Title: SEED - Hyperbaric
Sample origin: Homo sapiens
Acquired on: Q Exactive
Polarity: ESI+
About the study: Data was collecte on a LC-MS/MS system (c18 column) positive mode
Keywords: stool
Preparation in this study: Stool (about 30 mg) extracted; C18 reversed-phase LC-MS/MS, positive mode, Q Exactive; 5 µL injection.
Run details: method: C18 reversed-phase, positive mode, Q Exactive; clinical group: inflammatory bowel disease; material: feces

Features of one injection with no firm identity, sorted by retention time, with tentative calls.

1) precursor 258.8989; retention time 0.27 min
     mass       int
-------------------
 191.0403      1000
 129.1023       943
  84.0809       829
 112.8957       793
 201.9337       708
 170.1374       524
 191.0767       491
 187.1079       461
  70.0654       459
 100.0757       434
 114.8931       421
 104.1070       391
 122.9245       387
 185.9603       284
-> No annotation.

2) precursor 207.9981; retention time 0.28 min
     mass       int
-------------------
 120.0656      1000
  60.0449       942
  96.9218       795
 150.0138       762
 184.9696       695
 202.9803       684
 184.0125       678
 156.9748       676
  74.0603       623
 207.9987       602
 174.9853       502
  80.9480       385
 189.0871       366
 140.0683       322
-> Not annotated.

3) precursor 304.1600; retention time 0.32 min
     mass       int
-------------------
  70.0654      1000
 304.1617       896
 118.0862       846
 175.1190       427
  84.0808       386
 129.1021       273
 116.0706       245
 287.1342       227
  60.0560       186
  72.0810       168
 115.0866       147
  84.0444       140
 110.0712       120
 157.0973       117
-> Mass differences fit NH3 to 287.1342. Ion C11H22N5O5+, likely [M+H]+ of C11H21N5O5; structure open. Estimated probability 0.87.

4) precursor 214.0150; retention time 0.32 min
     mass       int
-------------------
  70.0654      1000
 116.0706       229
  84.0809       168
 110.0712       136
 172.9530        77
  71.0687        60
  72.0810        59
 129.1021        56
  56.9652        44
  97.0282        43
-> Ion C6H9NNaO4S+, likely [M+Na]+ of C6H9NO4S; structure open. Another ion of the same compound would help confirm this. Estimated probability 0.83.

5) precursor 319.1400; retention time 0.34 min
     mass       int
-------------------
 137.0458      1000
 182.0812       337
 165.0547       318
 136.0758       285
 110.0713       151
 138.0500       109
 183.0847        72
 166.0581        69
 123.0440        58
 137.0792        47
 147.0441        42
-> Best ion formula, uncertain: C15H19N4O4+. Estimated probability 0.56.
Chance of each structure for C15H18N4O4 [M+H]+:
- YH dipeptide, NC(Cc1ccc(O)cc1)C(=O)NC(Cc1cnc[nH]1)C(=O)O 29%
- something else 71%

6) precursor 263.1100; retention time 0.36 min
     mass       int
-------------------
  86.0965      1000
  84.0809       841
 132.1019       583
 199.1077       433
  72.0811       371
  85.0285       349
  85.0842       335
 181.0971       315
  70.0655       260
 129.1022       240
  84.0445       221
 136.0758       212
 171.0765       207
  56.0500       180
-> Small ions: 132.1019 C6H14NO2+, 86.0965 C5H12N+, 85.0285 C4H5O2+, 84.0809 C5H10N+, 72.0811 C4H10N+. Often a marker: 86.0965 (leucine or isoleucine immonium), 84.0809 (lysine or pipecolate immonium); isomers are possible. Formula candidates: C7H15N6O5+ 0.10.

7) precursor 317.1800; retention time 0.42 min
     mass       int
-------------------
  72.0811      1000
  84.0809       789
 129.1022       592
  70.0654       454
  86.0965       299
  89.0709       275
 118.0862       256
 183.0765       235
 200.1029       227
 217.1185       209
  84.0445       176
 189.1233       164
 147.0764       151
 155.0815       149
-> Small ions: 129.1022 C6H13N2O+, 86.0965 C5H12N+, 84.0809 C5H10N+, 72.0811 C4H10N+, 70.0654 C4H8N+. Often a marker: 86.0965 (leucine or isoleucine immonium), 84.0809 (lysine or pipecolate immonium), 70.0654 (proline immonium); isomers are possible.

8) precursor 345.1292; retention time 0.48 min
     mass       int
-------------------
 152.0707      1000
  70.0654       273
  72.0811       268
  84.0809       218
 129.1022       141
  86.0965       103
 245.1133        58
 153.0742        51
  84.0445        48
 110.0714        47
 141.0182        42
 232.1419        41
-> [M+NH4]+ of C14H17NO8; a weak lead is Acetaminophen glucuronide, CC(=O)Nc1ccc(OC2OC(C(=O)O)C(O)C(O)C2O)cc1 or something close to it. Class: Organooxygen compounds. Estimated probability 0.63.
Chance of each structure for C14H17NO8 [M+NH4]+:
- Acetaminophen glucuronide, CC(=O)Nc1ccc(OC2OC(C(=O)O)C(O)C(O)C2O)cc1 63%
- something else 37%
